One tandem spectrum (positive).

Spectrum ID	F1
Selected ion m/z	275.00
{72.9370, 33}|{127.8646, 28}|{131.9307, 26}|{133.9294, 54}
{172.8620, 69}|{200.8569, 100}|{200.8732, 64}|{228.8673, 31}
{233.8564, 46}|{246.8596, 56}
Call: Likely inorganic or metal-containing ion. (p = 0.80). RT 1173 s.

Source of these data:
Instrument: ABI Sciex 5600 TripleTOF
This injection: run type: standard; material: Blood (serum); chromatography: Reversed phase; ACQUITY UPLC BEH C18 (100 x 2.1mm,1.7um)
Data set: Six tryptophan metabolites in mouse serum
